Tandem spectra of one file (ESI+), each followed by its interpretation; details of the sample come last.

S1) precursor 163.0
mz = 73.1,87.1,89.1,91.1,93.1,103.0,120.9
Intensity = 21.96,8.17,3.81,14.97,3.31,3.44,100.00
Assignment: Reads as inorganic or metal-containing ion. A better scan would help confirm this. (p = 0.76). Eluted at 1791 s. Collision energy 35.

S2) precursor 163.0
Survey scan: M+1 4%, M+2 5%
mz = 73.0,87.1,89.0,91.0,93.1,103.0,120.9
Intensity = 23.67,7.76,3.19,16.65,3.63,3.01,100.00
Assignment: Reads as inorganic or metal-containing ion. A better scan would help confirm this. (p = 0.78). Eluted at 1793 s. Collision energy 35.

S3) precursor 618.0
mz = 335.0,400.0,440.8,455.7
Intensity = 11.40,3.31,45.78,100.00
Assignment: Reads as inorganic or metal-containing ion. (p = 0.65). Eluted at 1794 s. Collision energy 35.

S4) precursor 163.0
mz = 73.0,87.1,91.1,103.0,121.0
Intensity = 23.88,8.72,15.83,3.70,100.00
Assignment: Reads as inorganic or metal-containing ion. A better scan would help confirm this. (p = 0.78). Eluted at 1794 s. Collision energy 35.

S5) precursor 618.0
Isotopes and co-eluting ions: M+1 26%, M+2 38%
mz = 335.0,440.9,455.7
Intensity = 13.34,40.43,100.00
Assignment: Reads as inorganic or metal-containing ion. A better scan would help confirm this. (p = 0.78). Eluted at 1795 s. Collision energy 35.

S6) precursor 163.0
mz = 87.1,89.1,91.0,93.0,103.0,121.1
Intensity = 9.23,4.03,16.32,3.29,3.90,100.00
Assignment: Reads as inorganic or metal-containing ion. A better scan would help confirm this. (p = 0.78). Eluted at 1796 s. Collision energy 35.

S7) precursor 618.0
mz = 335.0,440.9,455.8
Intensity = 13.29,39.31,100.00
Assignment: Reads as inorganic or metal-containing ion. (p = 0.65). Eluted at 1797 s. Collision energy 35.

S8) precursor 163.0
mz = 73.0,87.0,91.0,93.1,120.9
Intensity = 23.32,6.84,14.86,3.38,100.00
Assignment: Reads as inorganic or metal-containing ion. A better scan would help confirm this. (p = 0.78). Eluted at 1798 s. Collision energy 35.

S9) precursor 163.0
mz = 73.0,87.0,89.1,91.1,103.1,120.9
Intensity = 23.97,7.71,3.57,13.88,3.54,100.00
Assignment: Reads as inorganic or metal-containing ion. A better scan would help confirm this. (p = 0.78). Eluted at 1800 s. Collision energy 35.

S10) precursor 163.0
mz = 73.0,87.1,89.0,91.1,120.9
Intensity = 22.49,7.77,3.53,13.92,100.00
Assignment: Reads as inorganic or metal-containing ion. A better scan would help confirm this. (p = 0.78). Eluted at 1802 s. Collision energy 35.

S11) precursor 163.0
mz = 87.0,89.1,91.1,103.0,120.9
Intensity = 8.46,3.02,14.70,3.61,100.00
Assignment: Reads as inorganic or metal-containing ion. A better scan would help confirm this. (p = 0.78). Eluted at 1804 s. Collision energy 35.

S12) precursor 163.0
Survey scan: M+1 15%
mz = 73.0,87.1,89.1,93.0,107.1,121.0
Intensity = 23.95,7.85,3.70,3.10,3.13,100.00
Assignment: Reads as inorganic or metal-containing ion. A better scan would help confirm this. (p = 0.78). Eluted at 1806 s. Collision energy 35.

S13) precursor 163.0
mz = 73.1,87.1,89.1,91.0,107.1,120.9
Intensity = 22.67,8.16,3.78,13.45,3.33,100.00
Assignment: Reads as inorganic or metal-containing ion. A better scan would help confirm this. (p = 0.76). Eluted at 1807 s. Collision energy 35.

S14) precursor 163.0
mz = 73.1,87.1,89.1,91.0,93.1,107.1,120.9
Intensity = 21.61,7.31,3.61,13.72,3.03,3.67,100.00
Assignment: Reads as inorganic or metal-containing ion. A better scan would help confirm this. (p = 0.76). Eluted at 1809 s. Collision energy 35.

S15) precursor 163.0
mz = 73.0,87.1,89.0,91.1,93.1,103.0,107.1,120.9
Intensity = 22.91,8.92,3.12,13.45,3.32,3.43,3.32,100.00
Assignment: Reads as inorganic or metal-containing ion. A better scan would help confirm this. (p = 0.77). Eluted at 1811 s. Collision energy 35.

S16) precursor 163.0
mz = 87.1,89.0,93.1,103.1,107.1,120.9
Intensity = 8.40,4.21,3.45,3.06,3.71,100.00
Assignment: Reads as inorganic or metal-containing ion. A better scan would help confirm this. (p = 0.78). Eluted at 1812 s. Collision energy 35.

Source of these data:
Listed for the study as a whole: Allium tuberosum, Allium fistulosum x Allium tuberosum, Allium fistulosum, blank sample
Acquired on: LTQ-FT (Thermo Fisher Scientific)
This injection: cultivar: Nakamidori; tissue: leaf; organism: Allium fistulosum x Allium tuberosum
Title: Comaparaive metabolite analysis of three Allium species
